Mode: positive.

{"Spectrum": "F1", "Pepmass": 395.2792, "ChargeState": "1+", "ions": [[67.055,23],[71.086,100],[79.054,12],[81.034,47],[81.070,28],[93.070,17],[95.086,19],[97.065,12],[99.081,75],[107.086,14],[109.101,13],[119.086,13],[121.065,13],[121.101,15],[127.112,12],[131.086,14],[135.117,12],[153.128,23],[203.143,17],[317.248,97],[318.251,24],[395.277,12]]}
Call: Best ion formula, uncertain: C23H39O5+. This ion alone may not settle the call. Confidence 0.68. Eluted at 5.6 min.
Peak assignments: m/z 67.055 C5H7+; m/z 71.086 C5H11+; m/z 79.054 C6H7+; m/z 81.034 C5H5O+; m/z 81.070 C6H9+; m/z 93.070 C7H9+; m/z 95.086 C7H11+; m/z 97.065 C6H9O+; m/z 99.081 C6H11O+; m/z 107.086 C8H11+; m/z 109.101 C8H13+; m/z 119.086 C9H11+; m/z 121.065 C8H9O+; m/z 121.101 C9H13+; m/z 127.112 C8H15O+; m/z 131.086 C10H11+; m/z 135.117 C10H15+; m/z 153.128 C10H17O+; m/z 203.143 C14H19O+; m/z 317.248 C21H33O2+ (C2H6O3 lost); m/z 395.277 precursor

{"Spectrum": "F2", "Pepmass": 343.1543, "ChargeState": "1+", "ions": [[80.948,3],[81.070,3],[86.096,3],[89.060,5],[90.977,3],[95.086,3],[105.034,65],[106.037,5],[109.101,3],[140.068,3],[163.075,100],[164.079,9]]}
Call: Tentatively Di(propylene glycol) dibenzoate, CC(COCC(C)OC(=O)c1ccccc1)OC(=O)c1ccccc1 (C20H22O5, [M+H]+). Class: Benzene and substituted derivatives. Confidence 0.60. Eluted at 5.6 min.
Peak assignments: m/z 105.034 C7H5O+; m/z 163.075 C10H11O2+
Ranked candidates for C20H22O5 [M+H]+: Di(propylene glycol) dibenzoate, CC(COCC(C)OC(=O)c1ccccc1)OC(=O)c1ccccc1, p=0.60; 2-(2-benzoyloxypropoxy)propyl benzoate, CC(COC(=O)c1ccccc1)OCC(C)OC(=O)c1ccccc1, p=0.11; 3-(3-benzoyloxypropoxy)propyl benzoate, O=C(OCCCOCCCOC(=O)c1ccccc1)c1ccccc1, p=0.10; 2-(1-benzoyloxypropan-2-yloxy)propyl benzoate, CC(COC(=O)c1ccccc1)OC(C)COC(=O)c1ccccc1, p=0.09; none of these, p=0.10

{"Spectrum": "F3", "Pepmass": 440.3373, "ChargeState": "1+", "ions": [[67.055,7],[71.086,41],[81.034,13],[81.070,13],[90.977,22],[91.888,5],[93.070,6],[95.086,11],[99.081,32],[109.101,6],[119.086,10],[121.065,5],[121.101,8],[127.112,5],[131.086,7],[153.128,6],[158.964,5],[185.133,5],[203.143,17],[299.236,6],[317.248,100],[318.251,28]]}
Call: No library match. No formula scored well. By mass alone: 153.128 C10H17O+, 131.086 C10H11+, 127.112 C8H15O+, 121.101 C9H13+, 121.065 C8H9O+, 119.086 C9H11+, 109.101 C8H13+, 99.081 C6H11O+, 95.086 C7H11+, 93.070 C7H9+, 81.070 C6H9+, 81.034 C5H5O+, 71.086 C5H11+, 67.055 C5H7+. Eluted at 5.6 min.

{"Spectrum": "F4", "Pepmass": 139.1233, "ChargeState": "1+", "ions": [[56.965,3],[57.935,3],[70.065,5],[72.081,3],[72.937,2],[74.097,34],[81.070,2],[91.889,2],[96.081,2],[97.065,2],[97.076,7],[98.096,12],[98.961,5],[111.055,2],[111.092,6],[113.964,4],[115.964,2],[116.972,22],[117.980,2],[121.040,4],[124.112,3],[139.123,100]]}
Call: Best ion formula, uncertain: C8H15N2+. This scan alone may not settle the call. Confidence 0.72. Eluted at 5.9 min.
Peak assignments: m/z 70.065 C4H8N+ (C4H7N lost); m/z 72.081 C4H10N+ (C4H5N lost); m/z 74.097 C4H12N+ (C4H3N lost); m/z 81.070 C6H9+ (C2H6N2 lost); m/z 96.081 C6H10N+ (C2H5N lost); m/z 97.076 C5H9N2+ (C3H6 lost); m/z 98.096 C6H12N+ (C2H3N lost); m/z 111.092 C6H11N2+ (C2H4 lost); m/z 139.123 precursor

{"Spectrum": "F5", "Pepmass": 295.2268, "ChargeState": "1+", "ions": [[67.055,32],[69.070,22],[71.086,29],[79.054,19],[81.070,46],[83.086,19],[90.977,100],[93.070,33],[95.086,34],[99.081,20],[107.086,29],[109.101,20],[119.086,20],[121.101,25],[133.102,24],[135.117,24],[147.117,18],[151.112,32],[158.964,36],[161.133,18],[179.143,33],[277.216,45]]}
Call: C18H31O3+; most likely C18H30O3 as [M+H]+. No structure assigned. Confidence 0.83. Eluted at 5.6 min.
Peak assignments: m/z 67.055 C5H7+; m/z 69.070 C5H9+; m/z 71.086 C5H11+; m/z 79.054 C6H7+; m/z 81.070 C6H9+; m/z 83.086 C6H11+; m/z 93.070 C7H9+; m/z 95.086 C7H11+; m/z 99.081 C6H11O+; m/z 107.086 C8H11+; m/z 109.101 C8H13+; m/z 119.086 C9H11+; m/z 121.101 C9H13+; m/z 133.102 C10H13+; m/z 135.117 C10H15+; m/z 147.117 C11H15+; m/z 151.112 C10H15O+; m/z 161.133 C12H17+; m/z 179.143 C12H19O+; m/z 277.216 C18H29O2+ (H2O lost)

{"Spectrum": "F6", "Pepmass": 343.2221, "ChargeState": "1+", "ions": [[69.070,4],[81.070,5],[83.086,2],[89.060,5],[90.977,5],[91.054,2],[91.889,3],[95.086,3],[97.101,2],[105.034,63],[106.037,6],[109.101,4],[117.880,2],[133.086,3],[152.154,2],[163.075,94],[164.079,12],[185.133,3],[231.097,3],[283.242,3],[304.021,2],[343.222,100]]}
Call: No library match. Formula candidates: C17H31N2O5+ (83% of fragment height). By mass alone: 89.060 C4H9O2+, 81.070 C6H9+. Eluted at 5.6 min.

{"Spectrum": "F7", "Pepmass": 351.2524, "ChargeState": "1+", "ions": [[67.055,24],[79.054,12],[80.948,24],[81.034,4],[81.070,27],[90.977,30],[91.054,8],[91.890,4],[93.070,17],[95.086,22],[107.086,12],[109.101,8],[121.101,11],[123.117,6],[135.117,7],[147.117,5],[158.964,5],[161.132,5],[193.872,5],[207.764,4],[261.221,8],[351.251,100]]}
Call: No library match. No formula scored well. By mass alone: 161.132 C12H17+, 147.117 C11H15+, 135.117 C10H15+, 123.117 C9H15+, 121.101 C9H13+, 109.101 C8H13+, 107.086 C8H11+, 95.086 C7H11+, 93.070 C7H9+, 91.054 C7H7+, 81.070 C6H9+, 81.034 C5H5O+, 79.054 C6H7+, 67.055 C5H7+. Often a marker: 91.054 (benzyl or tropylium); isomers are possible. Eluted at 5.9 min.

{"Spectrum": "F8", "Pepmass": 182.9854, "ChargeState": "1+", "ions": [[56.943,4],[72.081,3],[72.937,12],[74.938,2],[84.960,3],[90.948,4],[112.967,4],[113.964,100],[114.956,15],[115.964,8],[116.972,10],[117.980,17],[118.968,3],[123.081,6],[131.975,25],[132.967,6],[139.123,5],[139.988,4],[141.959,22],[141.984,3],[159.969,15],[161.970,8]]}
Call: Likely inorganic or metal-containing ion. Confidence 0.80. Eluted at 5.9 min.

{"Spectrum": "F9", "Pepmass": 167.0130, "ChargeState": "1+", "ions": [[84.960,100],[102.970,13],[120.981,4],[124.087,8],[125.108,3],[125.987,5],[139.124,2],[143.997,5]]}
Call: Likely calcium adduct ion: CaC5H7N2O2+. Confidence 0.89. Eluted at 5.9 min.

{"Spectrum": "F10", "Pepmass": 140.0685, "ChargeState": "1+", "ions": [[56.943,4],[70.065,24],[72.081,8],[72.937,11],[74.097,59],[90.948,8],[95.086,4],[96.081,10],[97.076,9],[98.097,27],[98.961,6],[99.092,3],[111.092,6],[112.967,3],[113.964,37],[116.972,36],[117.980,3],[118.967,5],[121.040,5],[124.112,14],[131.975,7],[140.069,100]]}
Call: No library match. No formula scored well. By mass alone: 72.081 C4H10N+, 70.065 C4H8N+. Often a marker: 70.065 (proline immonium); isomers are possible. Eluted at 5.6 min.

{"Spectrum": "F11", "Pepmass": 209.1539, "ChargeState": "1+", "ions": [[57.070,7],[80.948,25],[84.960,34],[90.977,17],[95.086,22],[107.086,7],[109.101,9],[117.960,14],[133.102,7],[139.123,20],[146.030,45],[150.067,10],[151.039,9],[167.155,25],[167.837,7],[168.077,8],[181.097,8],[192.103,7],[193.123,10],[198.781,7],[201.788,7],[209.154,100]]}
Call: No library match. No formula scored well. By mass alone: 167.155 C10H19N2+, 139.123 C8H15N2+, 133.102 C10H13+, 109.101 C8H13+, 107.086 C8H11+, 95.086 C7H11+, 57.070 C4H9+. Eluted at 5.6 min.

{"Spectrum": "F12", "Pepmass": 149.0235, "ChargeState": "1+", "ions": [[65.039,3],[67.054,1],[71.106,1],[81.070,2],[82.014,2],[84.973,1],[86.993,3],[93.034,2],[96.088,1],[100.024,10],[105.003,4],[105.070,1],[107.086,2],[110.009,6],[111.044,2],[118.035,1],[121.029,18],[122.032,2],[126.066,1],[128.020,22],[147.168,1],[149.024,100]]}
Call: Ion formula C8H5O3+; adduct and structure open. Eluted at 5.7 min.

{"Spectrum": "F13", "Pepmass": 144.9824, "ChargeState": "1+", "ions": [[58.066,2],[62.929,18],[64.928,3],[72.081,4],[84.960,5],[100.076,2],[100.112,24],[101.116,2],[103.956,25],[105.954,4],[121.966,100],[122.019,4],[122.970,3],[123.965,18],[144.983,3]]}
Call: Likely inorganic or metal-containing ion. Confidence 0.80. Eluted at 5.6 min.

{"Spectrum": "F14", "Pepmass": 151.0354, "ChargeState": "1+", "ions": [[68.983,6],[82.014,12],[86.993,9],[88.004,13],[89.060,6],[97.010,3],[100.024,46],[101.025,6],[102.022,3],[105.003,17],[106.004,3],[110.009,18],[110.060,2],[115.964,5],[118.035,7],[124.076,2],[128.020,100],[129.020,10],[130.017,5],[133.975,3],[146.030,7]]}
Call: Likely magnesium adduct ion: MgC5H7N2O2+. Confidence 0.79. Eluted at 5.7 min.

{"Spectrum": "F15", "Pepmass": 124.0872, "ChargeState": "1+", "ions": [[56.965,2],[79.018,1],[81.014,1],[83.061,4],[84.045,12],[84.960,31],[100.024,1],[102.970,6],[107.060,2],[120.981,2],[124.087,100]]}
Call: Best ion formula, uncertain: C6H10N3+. The call may need more than this one scan. Eluted at 5.7 min.

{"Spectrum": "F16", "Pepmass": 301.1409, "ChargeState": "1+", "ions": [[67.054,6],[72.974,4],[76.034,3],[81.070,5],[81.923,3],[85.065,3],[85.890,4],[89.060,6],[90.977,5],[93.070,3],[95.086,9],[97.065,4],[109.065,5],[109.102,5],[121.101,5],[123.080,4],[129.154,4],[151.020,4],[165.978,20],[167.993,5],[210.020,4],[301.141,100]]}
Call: Best ion formula, uncertain: C16H22NaO4+. Eluted at 5.8 min.

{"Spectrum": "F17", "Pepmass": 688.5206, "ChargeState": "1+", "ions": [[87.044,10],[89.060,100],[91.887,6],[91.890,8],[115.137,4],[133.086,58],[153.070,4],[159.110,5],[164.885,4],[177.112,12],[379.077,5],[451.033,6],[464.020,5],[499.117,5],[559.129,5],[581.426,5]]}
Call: C34H74NO12+; most likely C34H70O12 as [M+NH4]+. No structure assigned. Confidence 0.84. Eluted at 5.9 min.
Peak assignments: m/z 87.044 C4H7O2+; m/z 89.060 C4H9O2+; m/z 133.086 C6H13O3+; m/z 153.070 C12H9+; m/z 177.112 C8H17O4+
Ranked candidates for C34H70O12 [M+NH4]+: CCCCCCCCCCCCOCCOCCOCCOCCOCCOCCOCCOCCOCCOCCOCCO, p=0.36; CCCCCCCCCCC(C)OCCOCCOCCOCCOCCOCCOCCOCCOCCOCCOCCO (in silico), p=0.04; none of these, p=0.60

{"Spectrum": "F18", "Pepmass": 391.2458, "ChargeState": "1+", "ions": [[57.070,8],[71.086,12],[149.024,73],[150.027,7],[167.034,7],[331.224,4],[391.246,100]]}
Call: Best ion formula, uncertain: C21H36NaO5+. This ion alone may not settle the call. Confidence 0.73. Eluted at 5.8 min.
Peak assignments: m/z 57.070 C4H9+; m/z 71.086 C5H11+; m/z 149.024 C8H5O3+; m/z 167.034 C8H7O4+; m/z 331.224 C19H32NaO3+ (C2H4O2 lost); m/z 391.246 precursor

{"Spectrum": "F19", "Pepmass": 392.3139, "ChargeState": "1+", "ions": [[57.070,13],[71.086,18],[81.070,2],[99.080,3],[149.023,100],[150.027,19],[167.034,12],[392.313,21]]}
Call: Ion formula C22H43NNaO3+; adduct and structure open. This ion alone may not settle the call. Eluted at 5.8 min.

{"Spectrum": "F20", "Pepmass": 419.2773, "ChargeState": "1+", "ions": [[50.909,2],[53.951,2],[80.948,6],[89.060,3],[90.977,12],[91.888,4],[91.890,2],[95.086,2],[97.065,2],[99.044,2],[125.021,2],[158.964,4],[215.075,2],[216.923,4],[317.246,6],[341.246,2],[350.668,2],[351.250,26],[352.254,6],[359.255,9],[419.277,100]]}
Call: C23H40NaO5+; most likely C23H40O5 as [M+Na]+. No structure assigned. This ion alone may not settle the call. Confidence 0.75. Eluted at 5.9 min.
Peak assignments: m/z 95.086 C7H11+; m/z 97.065 C6H9O+; m/z 99.044 C5H7O2+; m/z 125.021 C4H6NaO3+; m/z 317.246 C19H34NaO2+; m/z 341.246 C21H34NaO2+ (C2H6O3 lost); m/z 351.250 C19H36NaO4+ (C4H4O lost); m/z 359.255 C21H36NaO3+ (C2H4O2 lost); m/z 419.277 precursor

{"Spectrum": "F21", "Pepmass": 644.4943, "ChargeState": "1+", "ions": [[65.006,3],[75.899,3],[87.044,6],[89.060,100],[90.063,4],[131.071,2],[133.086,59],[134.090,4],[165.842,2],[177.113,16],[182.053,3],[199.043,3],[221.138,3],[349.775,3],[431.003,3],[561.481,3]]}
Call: C32H70NO11+; most likely C32H66O11 as [M+NH4]+. No structure assigned. Class: Organooxygen compounds. Confidence 0.87. Eluted at 5.9 min.
Peak assignments: m/z 87.044 C4H7O2+; m/z 89.060 C4H9O2+; m/z 133.086 C6H13O3+; m/z 177.113 C8H17O4+
Ranked candidates for C32H66O11 [M+NH4]+: CCCCCCCCCCCCOCCOCCOCCOCCOCCOCCOCCOCCOCCOCCO, p=0.37; CC(C)CC(C)CC(CC(C)C)OCCOCCOCCOCCOCCOCCOCCOCCOCCOCCO, p=0.06; CCCCCCCCCCC(C)OCCOCCOCCOCCOCCOCCOCCOCCOCCOCCO (in silico), p=0.04; none of these, p=0.53

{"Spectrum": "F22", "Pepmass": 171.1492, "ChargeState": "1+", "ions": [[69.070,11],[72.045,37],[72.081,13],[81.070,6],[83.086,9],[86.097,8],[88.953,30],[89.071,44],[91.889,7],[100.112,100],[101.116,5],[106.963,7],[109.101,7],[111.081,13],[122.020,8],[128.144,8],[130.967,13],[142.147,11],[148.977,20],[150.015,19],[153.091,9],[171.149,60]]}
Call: C9H19N2O+; most likely C9H18N2O as [M+H]+. No structure assigned. Confidence 0.82. Eluted at 5.7 min.
Peak assignments: m/z 69.070 C5H9+; m/z 72.045 C3H6NO+ (C6H13N lost); m/z 72.081 C4H10N+ (C5H9NO lost); m/z 81.070 C6H9+ (C3H10N2O lost); m/z 83.086 C6H11+ (C3H8N2O lost); m/z 86.097 C5H12N+ (C4H7NO lost); m/z 89.071 C3H9N2O+ (C6H10 lost); m/z 100.112 C6H14N+ (C3H5NO lost); m/z 109.101 C8H13+ (CH6N2O lost); m/z 111.081 C7H11O+ (C2H8N2 lost); m/z 128.144 C8H18N+ (HNCO lost); m/z 171.149 precursor
